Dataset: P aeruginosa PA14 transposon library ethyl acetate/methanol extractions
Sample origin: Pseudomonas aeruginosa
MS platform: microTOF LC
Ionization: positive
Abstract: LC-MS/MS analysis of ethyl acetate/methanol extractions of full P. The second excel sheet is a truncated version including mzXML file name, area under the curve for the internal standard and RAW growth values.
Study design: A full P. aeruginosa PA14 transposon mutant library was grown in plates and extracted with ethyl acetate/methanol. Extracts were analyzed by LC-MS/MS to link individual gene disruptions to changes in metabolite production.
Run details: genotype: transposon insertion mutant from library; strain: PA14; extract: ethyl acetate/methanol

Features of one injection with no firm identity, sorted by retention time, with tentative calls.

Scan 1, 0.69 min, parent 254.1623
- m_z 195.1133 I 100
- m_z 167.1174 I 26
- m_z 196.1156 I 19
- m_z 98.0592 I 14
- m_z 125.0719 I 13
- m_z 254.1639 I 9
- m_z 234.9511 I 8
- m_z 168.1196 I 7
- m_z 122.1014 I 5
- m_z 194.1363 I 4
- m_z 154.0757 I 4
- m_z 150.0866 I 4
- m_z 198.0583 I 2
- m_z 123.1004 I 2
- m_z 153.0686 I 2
Tentatively Verpacamide A, NC(N)=NCCCC1NC(=O)C2CCCN2C1=O or a related isomer (C11H19N5O2, [M+H]+). Likely class: Carboxylic acids and derivatives.
Peaks: 254.1639 C11H20N5O2+ (precursor) | 195.1133 C10H15N2O2+ (loss of CH5N3) | 167.1174 C9H15N2O+ (loss of C2H5N3O) | 125.0719 C6H9N2O+ | 98.0592 C5H8NO+
Candidates for C11H19N5O2 [M+H]+, with the chance of each: 0.66 Verpacamide A, NC(N)=NCCCC1NC(=O)C2CCCN2C1=O | 0.34 something else

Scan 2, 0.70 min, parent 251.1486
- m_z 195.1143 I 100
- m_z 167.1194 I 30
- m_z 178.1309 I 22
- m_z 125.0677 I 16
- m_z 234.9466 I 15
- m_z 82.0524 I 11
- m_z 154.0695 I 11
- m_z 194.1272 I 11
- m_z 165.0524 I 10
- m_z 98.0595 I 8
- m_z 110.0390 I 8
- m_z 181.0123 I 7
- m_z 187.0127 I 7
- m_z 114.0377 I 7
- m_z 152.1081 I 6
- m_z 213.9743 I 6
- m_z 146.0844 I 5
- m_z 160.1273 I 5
Likely formula C12H18N4O2 ([M+H]+, ion C12H19N4O2+). A better scan would help confirm this.
Peaks: 195.1143 C10H15N2O2+ (loss of C2H4N2) | 194.1272 C10H16N3O+ (loss of C2H3NO) | 167.1194 C9H15N2O+ (loss of C3H4N2O) | 152.1081 C9H14NO+ (loss of C3H5N3O) | 98.0595 C5H8NO+
Candidates for C12H18N4O2 [M+H]+, with the chance of each: 0.30 Cyclo(histidyl-leucyl), CC(C)CC1NC(=O)C(Cc2cnc[nH]2)NC1=O | 0.70 something else

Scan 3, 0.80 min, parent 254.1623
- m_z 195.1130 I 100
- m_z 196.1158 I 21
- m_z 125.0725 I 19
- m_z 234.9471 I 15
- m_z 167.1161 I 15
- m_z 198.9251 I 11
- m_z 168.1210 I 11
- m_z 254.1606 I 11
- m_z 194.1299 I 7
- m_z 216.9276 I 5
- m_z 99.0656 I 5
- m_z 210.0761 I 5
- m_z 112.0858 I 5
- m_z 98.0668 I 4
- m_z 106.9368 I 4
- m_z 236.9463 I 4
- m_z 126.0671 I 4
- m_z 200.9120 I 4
Tentatively Verpacamide A, NC(N)=NCCCC1NC(=O)C2CCCN2C1=O or a related isomer (C11H19N5O2, [M+H]+).
Peaks: 254.1606 C11H20N5O2+ (precursor) | 195.1130 C10H15N2O2+ (loss of CH5N3) | 194.1299 C10H16N3O+ (loss of CH4N2O) | 125.0725 C6H9N2O+ | 112.0858 C5H10N3+
Candidates for C11H19N5O2 [M+H]+, with the chance of each: 0.64 Verpacamide A, NC(N)=NCCCC1NC(=O)C2CCCN2C1=O | 0.36 something else

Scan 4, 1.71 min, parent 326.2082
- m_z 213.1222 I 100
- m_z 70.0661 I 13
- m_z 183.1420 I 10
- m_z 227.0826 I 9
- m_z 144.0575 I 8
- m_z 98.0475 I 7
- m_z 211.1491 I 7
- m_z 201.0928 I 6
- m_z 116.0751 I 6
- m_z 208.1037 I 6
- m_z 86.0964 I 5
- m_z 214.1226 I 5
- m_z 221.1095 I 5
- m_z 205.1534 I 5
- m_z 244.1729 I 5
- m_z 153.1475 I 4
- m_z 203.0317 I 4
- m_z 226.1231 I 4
Tentatively Ile-Pro-Pro, CCC(C)C(N)C(=O)N1CCCC1C(=O)N1CCCC1C(=O)O or a related isomer (C16H27N3O4, [M+H]+).
Peaks: 226.1231 C15H16NO+ | 213.1222 C10H17N2O3+ | 205.1534 C9H21N2O3+ | 201.0928 C13H13O2+ | 86.0964 C5H12N+ | 70.0661 C4H8N+
Candidates for C16H27N3O4 [M+H]+, with the chance of each: 0.36 Ile-Pro-Pro, CCC(C)C(N)C(=O)N1CCCC1C(=O)N1CCCC1C(=O)O | 0.21 Leu-Pro-Pro, CC(C)CC(N)C(=O)N1CCCC1C(=O)N1CCCC1C(=O)O | 0.43 something else

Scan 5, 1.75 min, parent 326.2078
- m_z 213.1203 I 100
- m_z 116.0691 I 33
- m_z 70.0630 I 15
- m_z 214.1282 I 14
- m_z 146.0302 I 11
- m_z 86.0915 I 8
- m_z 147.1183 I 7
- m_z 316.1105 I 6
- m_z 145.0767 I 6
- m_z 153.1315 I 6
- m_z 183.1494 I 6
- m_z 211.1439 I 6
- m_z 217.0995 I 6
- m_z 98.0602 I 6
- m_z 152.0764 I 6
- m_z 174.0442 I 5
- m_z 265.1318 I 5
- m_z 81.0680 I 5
Likely formula C16H27N3O4 ([M+H]+, ion C16H28N3O4+). Much of the strong signal is not assigned to this ion.

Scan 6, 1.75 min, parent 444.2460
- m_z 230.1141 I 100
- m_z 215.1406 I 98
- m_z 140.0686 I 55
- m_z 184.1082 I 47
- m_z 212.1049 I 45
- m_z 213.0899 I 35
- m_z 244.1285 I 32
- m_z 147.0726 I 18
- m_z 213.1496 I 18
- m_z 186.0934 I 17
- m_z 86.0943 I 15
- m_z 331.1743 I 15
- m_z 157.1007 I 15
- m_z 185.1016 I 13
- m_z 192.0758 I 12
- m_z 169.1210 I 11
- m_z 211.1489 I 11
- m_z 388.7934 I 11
Likely formula C19H33N5O7 ([M+H]+, ion C19H34N5O7+). A better scan would help confirm this.
Peaks: 244.1285 C10H18N3O4+ | 230.1141 C9H16N3O4+ | 213.1496 C12H21O3+ | 213.0899 C14H13O2+ | 211.1489 C16H19+ | 192.0758 C9H10N3O2+ | 186.0934 C12H12NO+ | 185.1016 C7H13N4O2+ | 184.1082 C8H14N3O2+ | 157.1007 C12H13+

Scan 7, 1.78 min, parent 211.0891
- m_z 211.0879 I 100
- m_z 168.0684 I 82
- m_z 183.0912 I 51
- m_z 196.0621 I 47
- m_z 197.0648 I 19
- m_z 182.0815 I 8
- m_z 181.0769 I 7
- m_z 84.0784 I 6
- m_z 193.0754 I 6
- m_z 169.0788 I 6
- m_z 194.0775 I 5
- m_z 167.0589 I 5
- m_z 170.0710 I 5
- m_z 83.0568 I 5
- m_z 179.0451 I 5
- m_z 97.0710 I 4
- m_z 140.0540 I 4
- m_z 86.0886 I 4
Likely Pyocyanin, C[n+]1c2ccccc2nc2c([O-])cccc21 (C13H10N2O, [M+H]+).
Peaks: 211.0879 C13H11N2O+ (precursor) | 193.0754 C13H9N2+ (loss of H2O) | 183.0912 C12H11N2+ (loss of CO) | 181.0769 C12H9N2+ (loss of CH2O) | 167.0589 C11H7N2+ (loss of C2H4O)
Candidates for C13H10N2O [M+H]+, with the chance of each: 0.87 Pyocyanin, C[n+]1c2ccccc2nc2c([O-])cccc21 | 0.13 something else

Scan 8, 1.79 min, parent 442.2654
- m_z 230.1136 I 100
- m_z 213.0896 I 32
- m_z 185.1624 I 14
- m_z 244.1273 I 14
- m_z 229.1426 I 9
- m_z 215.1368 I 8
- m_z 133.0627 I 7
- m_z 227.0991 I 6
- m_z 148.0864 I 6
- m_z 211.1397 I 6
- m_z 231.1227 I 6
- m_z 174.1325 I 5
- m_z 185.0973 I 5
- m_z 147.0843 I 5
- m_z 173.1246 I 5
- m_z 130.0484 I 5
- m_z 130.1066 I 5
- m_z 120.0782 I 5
Ion formula probably C20H36N5O6+. A better scan would help confirm this.
Peaks: 230.1136 C9H16N3O4+ | 227.0991 C5H15N4O6+ | 211.1397 C6H19N4O4+ | 185.0973 C13H13O+ | 148.0864 C8H10N3+
Candidates for C20H35N5O6 [M+H]+, with the chance of each: 0.07 CCC(C)C(N)C(=O)NC(C(=O)N1CCCC1C(=O)NC(CC(N)=O)C(=O)O)C(C)C (in silico) | 0.03 CC(C)CC(N)C(=O)NC(C(=O)N1CCCC1C(=O)NC(CC(N)=O)C(=O)O)C(C)C (in silico) | 0.90 something else

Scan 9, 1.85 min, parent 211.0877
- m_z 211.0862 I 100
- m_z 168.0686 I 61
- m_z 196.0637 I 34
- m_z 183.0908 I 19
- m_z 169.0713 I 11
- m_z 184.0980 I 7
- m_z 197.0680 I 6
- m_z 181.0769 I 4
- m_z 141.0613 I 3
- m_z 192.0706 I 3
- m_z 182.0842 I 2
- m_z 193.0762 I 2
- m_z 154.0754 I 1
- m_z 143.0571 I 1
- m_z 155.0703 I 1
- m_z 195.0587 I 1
Likely Pyocyanin, C[n+]1c2ccccc2nc2c([O-])cccc21 (C13H10N2O, [M+H]+).
Peaks: 211.0862 C13H11N2O+ (precursor) | 183.0908 C12H11N2+ (loss of CO) | 181.0769 C12H9N2+ (loss of CH2O)
Candidates for C13H10N2O [M+H]+, with the chance of each: 0.89 Pyocyanin, C[n+]1c2ccccc2nc2c([O-])cccc21 | 0.11 something else

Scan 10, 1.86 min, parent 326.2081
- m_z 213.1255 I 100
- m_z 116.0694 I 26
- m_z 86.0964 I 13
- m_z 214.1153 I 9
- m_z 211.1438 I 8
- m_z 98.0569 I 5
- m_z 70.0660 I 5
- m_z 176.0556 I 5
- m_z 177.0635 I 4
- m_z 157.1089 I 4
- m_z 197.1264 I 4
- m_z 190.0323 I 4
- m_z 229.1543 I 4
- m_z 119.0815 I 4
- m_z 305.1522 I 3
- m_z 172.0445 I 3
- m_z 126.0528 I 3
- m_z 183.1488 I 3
Ion formula probably C16H28N3O4+. A better scan would help confirm this.
Peaks: 211.1438 C11H19N2O2+ | 116.0694 C5H10NO2+ | 86.0964 C5H12N+ | 70.0660 C4H8N+
Candidates for C16H27N3O4 [M+H]+, with the chance of each: 0.18 Ile-Pro-Pro, CCC(C)C(N)C(=O)N1CCCC1C(=O)N1CCCC1C(=O)O | 0.17 Leu-Pro-Pro, CC(C)CC(N)C(=O)N1CCCC1C(=O)N1CCCC1C(=O)O | 0.65 something else

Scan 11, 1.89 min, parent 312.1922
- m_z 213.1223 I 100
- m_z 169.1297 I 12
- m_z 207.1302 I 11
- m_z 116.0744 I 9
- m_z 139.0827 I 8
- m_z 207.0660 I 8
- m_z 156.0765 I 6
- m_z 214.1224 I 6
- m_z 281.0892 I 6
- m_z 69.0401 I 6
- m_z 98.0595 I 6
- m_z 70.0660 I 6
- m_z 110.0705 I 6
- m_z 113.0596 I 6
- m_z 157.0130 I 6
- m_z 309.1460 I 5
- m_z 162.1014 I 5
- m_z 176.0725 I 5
Tentatively Val-pro-pro, CC(C)C(N)C(=O)N1CCCC1C(=O)N1CCCC1C(=O)O or a related isomer (C15H25N3O4, [M+H]+).
Peaks: 214.1224 C14H16NO+ (loss of CH10N2O3) | 213.1223 C10H17N2O3+ (loss of C5H9NO) | 162.1014 C9H12N3+ | 156.0765 C6H10N3O2+ | 113.0596 C6H9O2+ | 110.0705 C5H8N3+ | 98.0595 C5H8NO+ | 70.0660 C4H8N+
Candidates for C15H25N3O4 [M+H]+, with the chance of each: 0.60 Val-pro-pro, CC(C)C(N)C(=O)N1CCCC1C(=O)N1CCCC1C(=O)O | 0.03 CCCC(N)C(=O)N1CCCC1C(=O)N1CCCC1C(=O)O (in silico) | 0.37 something else

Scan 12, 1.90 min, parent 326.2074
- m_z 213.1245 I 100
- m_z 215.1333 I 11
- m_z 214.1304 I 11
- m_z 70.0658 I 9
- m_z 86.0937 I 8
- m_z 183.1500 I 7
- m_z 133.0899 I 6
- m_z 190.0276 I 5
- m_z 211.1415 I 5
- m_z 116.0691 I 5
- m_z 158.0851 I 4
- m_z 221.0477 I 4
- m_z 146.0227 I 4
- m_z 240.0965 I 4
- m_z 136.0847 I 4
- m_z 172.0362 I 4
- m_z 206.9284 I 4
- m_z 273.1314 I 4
Tentatively Ile-Pro-Pro, CCC(C)C(N)C(=O)N1CCCC1C(=O)N1CCCC1C(=O)O or a related isomer (C16H27N3O4, [M+H]+).
Peaks: 213.1245 C10H17N2O3+ | 211.1415 C11H19N2O2+ | 183.1500 C10H19N2O+ | 116.0691 C5H10NO2+ | 70.0658 C4H8N+
Candidates for C16H27N3O4 [M+H]+, with the chance of each: 0.34 Ile-Pro-Pro, CCC(C)C(N)C(=O)N1CCCC1C(=O)N1CCCC1C(=O)O | 0.30 Leu-Pro-Pro, CC(C)CC(N)C(=O)N1CCCC1C(=O)N1CCCC1C(=O)O | 0.36 something else

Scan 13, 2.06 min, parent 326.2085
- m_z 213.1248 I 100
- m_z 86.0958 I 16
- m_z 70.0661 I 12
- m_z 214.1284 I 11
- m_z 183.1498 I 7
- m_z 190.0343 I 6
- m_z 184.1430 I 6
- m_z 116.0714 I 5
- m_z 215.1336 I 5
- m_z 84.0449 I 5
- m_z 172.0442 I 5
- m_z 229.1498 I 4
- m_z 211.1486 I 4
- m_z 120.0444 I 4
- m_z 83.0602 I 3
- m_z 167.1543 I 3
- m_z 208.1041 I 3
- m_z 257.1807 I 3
Tentatively Ile-Pro-Pro, CCC(C)C(N)C(=O)N1CCCC1C(=O)N1CCCC1C(=O)O or a related isomer (C16H27N3O4, [M+H]+). Likely class: Polypeptides.
Peaks: 184.1430 C9H18N3O+ | 183.1498 C10H19N2O+ | 116.0714 C5H10NO2+ | 86.0958 C5H12N+ | 84.0449 C4H6NO+ | 70.0661 C4H8N+
Candidates for C16H27N3O4 [M+H]+, with the chance of each: 0.32 Ile-Pro-Pro, CCC(C)C(N)C(=O)N1CCCC1C(=O)N1CCCC1C(=O)O | 0.26 Leu-Pro-Pro, CC(C)CC(N)C(=O)N1CCCC1C(=O)N1CCCC1C(=O)O | 0.42 something else

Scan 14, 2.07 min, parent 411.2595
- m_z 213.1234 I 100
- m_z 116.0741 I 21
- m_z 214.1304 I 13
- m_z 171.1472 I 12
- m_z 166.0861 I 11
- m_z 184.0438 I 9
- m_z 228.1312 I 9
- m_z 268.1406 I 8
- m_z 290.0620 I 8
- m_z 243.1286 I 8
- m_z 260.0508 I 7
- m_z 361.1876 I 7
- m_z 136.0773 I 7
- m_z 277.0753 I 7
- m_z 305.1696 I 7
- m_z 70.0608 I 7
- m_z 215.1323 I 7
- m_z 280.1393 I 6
Tentatively CC(C)C(N)C(=O)NC(C(=O)N1CCCC1C(=O)N1CCCC1C(=O)O)C(C)C or a related isomer (C20H34N4O5, [M+H]+).
Peaks: 213.1234 C10H17N2O3+ | 171.1472 C9H19N2O+ | 166.0861 C9H12NO2+ | 136.0773 C8H10NO+
Candidates for C20H34N4O5 [M+H]+, with the chance of each: 0.68 CC(C)C(N)C(=O)NC(C(=O)N1CCCC1C(=O)N1CCCC1C(=O)O)C(C)C | 0.32 something else

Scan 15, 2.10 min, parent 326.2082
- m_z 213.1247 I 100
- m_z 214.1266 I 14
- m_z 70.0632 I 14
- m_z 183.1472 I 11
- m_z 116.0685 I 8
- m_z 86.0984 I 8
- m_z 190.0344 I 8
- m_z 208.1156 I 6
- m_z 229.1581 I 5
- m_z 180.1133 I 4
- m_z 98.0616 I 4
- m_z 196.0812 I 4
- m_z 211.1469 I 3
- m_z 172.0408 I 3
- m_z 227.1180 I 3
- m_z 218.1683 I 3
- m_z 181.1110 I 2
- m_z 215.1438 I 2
Tentatively Ile-Pro-Pro, CCC(C)C(N)C(=O)N1CCCC1C(=O)N1CCCC1C(=O)O or a related isomer (C16H27N3O4, [M+H]+). Likely class: Polypeptides.
Peaks: 213.1247 C10H17N2O3+ | 183.1472 C10H19N2O+ | 180.1133 C9H14N3O+ | 70.0632 C4H8N+
Candidates for C16H27N3O4 [M+H]+, with the chance of each: 0.34 Ile-Pro-Pro, CCC(C)C(N)C(=O)N1CCCC1C(=O)N1CCCC1C(=O)O | 0.30 Leu-Pro-Pro, CC(C)CC(N)C(=O)N1CCCC1C(=O)N1CCCC1C(=O)O | 0.36 something else

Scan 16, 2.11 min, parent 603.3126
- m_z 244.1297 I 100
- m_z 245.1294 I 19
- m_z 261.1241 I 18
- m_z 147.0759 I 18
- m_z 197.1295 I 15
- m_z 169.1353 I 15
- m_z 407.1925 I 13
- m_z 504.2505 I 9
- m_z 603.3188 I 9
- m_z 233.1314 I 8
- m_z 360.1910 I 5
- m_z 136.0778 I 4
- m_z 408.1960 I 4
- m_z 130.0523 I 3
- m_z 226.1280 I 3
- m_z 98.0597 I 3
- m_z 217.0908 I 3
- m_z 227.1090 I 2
Likely CC(C)C(N)C(=O)N1CCCC1C(=O)NC(Cc1ccc(O)cc1)C(=O)N1CCCC1C(=O)NC(CCC(N)=O)C(=O)O or a close isomer (C29H42N6O8, [M+H]+).
Peaks: 603.3188 C29H43N6O8+ (precursor) | 504.2505 C24H34N5O7+ (loss of C5H9NO) | 261.1241 C14H17N2O3+ | 245.1294 C14H17N2O2+ | 244.1297 C10H18N3O4+ | 233.1314 C18H17+ | 197.1295 C10H17N2O2+ | 169.1353 C9H17N2O+ | 147.0759 C5H11N2O3+
Candidates for C29H42N6O8 [M+H]+, with the chance of each: 0.73 CC(C)C(N)C(=O)N1CCCC1C(=O)NC(Cc1ccc(O)cc1)C(=O)N1CCCC1C(=O)NC(CCC(N)=O)C(=O)O | 0.27 something else

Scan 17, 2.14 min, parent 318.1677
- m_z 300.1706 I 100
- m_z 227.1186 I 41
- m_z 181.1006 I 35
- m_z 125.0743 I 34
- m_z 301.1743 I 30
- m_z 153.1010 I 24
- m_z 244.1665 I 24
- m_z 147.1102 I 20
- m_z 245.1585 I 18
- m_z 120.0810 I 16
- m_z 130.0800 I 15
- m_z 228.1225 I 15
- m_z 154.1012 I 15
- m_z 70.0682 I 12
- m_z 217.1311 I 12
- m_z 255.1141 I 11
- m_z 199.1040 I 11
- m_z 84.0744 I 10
Ion formula probably C18H24NO4+. A better scan would help confirm this. Much of the strong signal is not assigned to this ion.

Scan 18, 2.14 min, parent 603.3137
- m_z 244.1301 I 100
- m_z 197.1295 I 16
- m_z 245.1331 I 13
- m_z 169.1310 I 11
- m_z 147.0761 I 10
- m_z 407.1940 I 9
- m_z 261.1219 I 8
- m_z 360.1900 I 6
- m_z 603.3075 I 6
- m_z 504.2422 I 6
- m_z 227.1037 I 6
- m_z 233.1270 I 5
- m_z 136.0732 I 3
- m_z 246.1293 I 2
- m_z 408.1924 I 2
Likely CC(C)C(N)C(=O)N1CCCC1C(=O)NC(Cc1ccc(O)cc1)C(=O)N1CCCC1C(=O)NC(CCC(N)=O)C(=O)O or a close isomer (C29H42N6O8, [M+H]+). Likely class: Polypeptides.
Peaks: 603.3075 C29H43N6O8+ (precursor) | 504.2422 C24H34N5O7+ (loss of C5H9NO) | 244.1301 C10H18N3O4+ | 197.1295 C10H17N2O2+ | 147.0761 C5H11N2O3+
Candidates for C29H42N6O8 [M+H]+, with the chance of each: 0.78 CC(C)C(N)C(=O)N1CCCC1C(=O)NC(Cc1ccc(O)cc1)C(=O)N1CCCC1C(=O)NC(CCC(N)=O)C(=O)O | 0.22 something else

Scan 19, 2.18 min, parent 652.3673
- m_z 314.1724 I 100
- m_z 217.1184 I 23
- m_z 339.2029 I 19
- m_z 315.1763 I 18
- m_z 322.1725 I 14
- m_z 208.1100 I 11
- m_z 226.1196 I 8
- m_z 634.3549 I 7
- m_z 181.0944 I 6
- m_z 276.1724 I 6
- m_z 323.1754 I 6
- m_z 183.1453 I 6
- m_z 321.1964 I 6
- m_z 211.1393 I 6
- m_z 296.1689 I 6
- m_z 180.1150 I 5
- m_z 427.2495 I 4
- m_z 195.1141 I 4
Likely formula C30H49N7O9 ([M+H]+, ion C30H50N7O9+).
Peaks: 634.3549 C30H48N7O8+ (loss of H2O) | 321.1964 C21H25N2O+ | 226.1196 C10H16N3O3+ | 211.1393 C6H19N4O4+ | 195.1141 C10H15N2O2+
Candidates for C30H49N7O9 [M+H]+, with the chance of each: 0.13 CC(C)CC(NC(=O)C1CCCN1C(=O)C(N)CCC(N)=O)C(=O)N1CCCC1C(=O)N1CCCC1C(=O)NC(C(=O)O)C(C)O (in silico) | 0.87 something else

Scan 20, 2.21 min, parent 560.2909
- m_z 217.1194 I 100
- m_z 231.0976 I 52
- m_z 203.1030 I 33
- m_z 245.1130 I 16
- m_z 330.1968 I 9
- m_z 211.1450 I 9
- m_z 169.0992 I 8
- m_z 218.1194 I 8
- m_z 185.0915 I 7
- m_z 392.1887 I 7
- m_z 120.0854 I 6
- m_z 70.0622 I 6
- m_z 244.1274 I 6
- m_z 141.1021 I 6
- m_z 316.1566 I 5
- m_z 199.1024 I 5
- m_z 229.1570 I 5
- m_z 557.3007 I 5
Likely formula C24H41N5O10 ([M+H]+, ion C24H42N5O10+).
Peaks: 392.1887 C17H30NO9+ | 330.1968 C10H28N5O7+ | 316.1566 C11H26NO9+ | 245.1130 C10H17N2O5+ | 231.0976 C9H15N2O5+ | 218.1194 C13H16NO2+ | 217.1194 C9H17N2O4+ | 211.1450 C11H19N2O2+ | 203.1030 C8H15N2O4+ | 199.1024 C4H15N4O5+ | 185.0915 C8H13N2O3+ | 169.0992 C13H13+ | 141.1021 C7H13N2O+
Candidates for C24H41N5O10 [M+H]+, with the chance of each: 0.10 CCC(C)C(NC(=O)C(CCC(=O)O)NC(=O)C(N)C(C)O)C(=O)N1CCCC1C(=O)NC(C(=O)O)C(C)O (in silico) | 0.05 CC(C)CC(NC(=O)C(CCC(=O)O)NC(=O)C(N)C(C)O)C(=O)N1CCCC1C(=O)NC(C(=O)O)C(C)O (in silico) | 0.85 something else

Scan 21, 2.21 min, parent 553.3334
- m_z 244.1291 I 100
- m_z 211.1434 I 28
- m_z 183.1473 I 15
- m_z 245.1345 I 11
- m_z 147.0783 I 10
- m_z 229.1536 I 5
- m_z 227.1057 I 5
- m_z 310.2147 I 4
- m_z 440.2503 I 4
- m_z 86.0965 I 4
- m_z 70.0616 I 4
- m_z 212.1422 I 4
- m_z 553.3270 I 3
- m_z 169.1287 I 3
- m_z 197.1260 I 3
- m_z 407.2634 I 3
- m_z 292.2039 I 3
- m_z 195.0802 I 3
Tentatively CC(C)CC(N)C(=O)N1CCCC1C(=O)NC(C(=O)N1CCCC1C(=O)NC(CCC(N)=O)C(=O)O)C(C)C or a related isomer (C26H44N6O7, [M+H]+).
Peaks: 244.1291 C10H18N3O4+ | 229.1536 C11H21N2O3+ | 211.1434 C11H19N2O2+ | 86.0965 C5H12N+
Candidates for C26H44N6O7 [M+H]+, with the chance of each: 0.52 CC(C)CC(N)C(=O)N1CCCC1C(=O)NC(C(=O)N1CCCC1C(=O)NC(CCC(N)=O)C(=O)O)C(C)C | 0.07 CCC(C)C(N)C(=O)N1CCCC1C(=O)NC(C(=O)N1CCCC1C(=O)NC(CCC(N)=O)C(=O)O)C(C)C (in silico) | 0.41 something else

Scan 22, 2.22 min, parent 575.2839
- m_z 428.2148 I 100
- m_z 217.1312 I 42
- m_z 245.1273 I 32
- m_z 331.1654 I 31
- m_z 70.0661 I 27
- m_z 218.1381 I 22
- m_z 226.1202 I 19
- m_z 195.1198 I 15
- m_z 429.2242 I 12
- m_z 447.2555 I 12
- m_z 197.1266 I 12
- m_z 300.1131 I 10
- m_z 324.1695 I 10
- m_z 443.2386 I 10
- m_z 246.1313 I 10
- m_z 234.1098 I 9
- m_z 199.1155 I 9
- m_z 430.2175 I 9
Tentatively NC(=O)CCC(NC(=O)C1CCCN1C(=O)C1CCCN1C(=O)C(N)Cc1ccccc1)C(=O)NC(CO)C(=O)O or a related isomer (C27H38N6O8, [M+H]+). A better scan would help confirm this.
Peaks: 429.2242 C21H29N6O4+ | 70.0661 C4H8N+
Candidates for C27H38N6O8 [M+H]+, with the chance of each: 0.65 NC(=O)CCC(NC(=O)C1CCCN1C(=O)C1CCCN1C(=O)C(N)Cc1ccccc1)C(=O)NC(CO)C(=O)O | 0.35 something else

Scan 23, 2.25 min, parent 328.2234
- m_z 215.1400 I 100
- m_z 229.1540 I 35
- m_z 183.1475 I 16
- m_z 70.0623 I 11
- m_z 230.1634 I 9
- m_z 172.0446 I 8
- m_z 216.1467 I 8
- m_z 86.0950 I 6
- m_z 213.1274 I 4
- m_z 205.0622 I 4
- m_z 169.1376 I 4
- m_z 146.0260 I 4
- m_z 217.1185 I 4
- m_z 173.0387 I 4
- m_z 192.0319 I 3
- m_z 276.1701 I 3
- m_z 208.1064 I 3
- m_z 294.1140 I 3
Tentatively CCC(C)C(NC(=O)C1CCCN1C(=O)C(N)C(C)C)C(=O)O or a related isomer (C16H29N3O4, [M+H]+).
Peaks: 230.1634 C14H20N3+ (loss of C2H10O4) | 229.1540 C11H21N2O3+ (loss of C5H9NO) | 215.1400 C10H19N2O3+ | 213.1274 C15H17O+ | 183.1475 C10H19N2O+ | 86.0950 C5H12N+
Candidates for C16H29N3O4 [M+H]+, with the chance of each: 0.30 Ile-Pro-Val, CCC(C)C(N)C(=O)N1CCCC1C(=O)NC(C(=O)O)C(C)C | 0.11 Diprotin B, CC(C)CC(NC(=O)C1CCCN1C(=O)C(N)C(C)C)C(=O)O | 0.07 Leu-Pro-Val, CC(C)CC(N)C(=O)N1CCCC1C(=O)NC(C(=O)O)C(C)C | 0.05 CCC(C)C(NC(=O)C1CCCN1C(=O)C(N)C(C)C)C(=O)O | 0.47 something else

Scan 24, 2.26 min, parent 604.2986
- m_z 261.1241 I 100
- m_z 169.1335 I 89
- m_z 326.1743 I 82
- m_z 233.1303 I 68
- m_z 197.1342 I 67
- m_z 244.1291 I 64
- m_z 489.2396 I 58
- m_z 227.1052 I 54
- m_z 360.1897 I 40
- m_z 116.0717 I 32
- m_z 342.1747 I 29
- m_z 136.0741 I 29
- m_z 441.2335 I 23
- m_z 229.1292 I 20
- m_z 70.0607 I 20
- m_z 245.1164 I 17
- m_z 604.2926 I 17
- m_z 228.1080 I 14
Ion formula probably C29H42N5O9+.
Peaks: 604.2926 C29H42N5O9+ (precursor) | 489.2396 C24H33N4O7+ | 261.1241 C14H17N2O3+ | 245.1164 C15H17O3+ | 244.1291 C10H18N3O4+ | 229.1292 C9H17N4O3+ | 197.1342 C15H17+ | 169.1335 C9H17N2O+ | 116.0717 C5H10NO2+
Candidates for C29H41N5O9 [M+H]+, with the chance of each: 0.38 beta-casochemotide-1, CC(C)C(NC(=O)C1CCCN1C(=O)C(N)Cc1ccc(O)cc1)C(=O)NC(CCC(=O)O)C(=O)N1CCCC1C(=O)O | 0.03 CC(C)C(NC(=O)C1CCCN1)C(=O)NC(Cc1ccc(O)cc1)C(=O)NC(CCC(=O)O)C(=O)N1CCCC1C(=O)O (in silico) | 0.59 something else

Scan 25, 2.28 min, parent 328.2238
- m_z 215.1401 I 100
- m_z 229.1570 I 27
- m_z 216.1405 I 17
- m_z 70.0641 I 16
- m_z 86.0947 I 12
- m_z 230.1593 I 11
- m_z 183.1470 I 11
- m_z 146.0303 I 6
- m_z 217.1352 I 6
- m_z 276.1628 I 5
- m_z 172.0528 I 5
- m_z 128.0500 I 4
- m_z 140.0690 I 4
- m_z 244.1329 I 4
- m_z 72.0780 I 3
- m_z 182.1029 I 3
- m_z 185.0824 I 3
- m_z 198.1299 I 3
Tentatively CCC(C)C(NC(=O)C1CCCN1C(=O)C(N)C(C)C)C(=O)O or a related isomer (C16H29N3O4, [M+H]+).
Peaks: 217.1352 C13H17N2O+ | 216.1405 C14H18NO+ | 215.1401 C10H19N2O3+ | 183.1470 C10H19N2O+ | 86.0947 C5H12N+ | 70.0641 C4H8N+
Candidates for C16H29N3O4 [M+H]+, with the chance of each: 0.29 Ile-Pro-Val, CCC(C)C(N)C(=O)N1CCCC1C(=O)NC(C(=O)O)C(C)C | 0.10 Leu-Pro-Val, CC(C)CC(N)C(=O)N1CCCC1C(=O)NC(C(=O)O)C(C)C | 0.03 CCC(C)C(NC(=O)C1CCCN1C(=O)C(N)C(C)C)C(=O)O | 0.58 something else
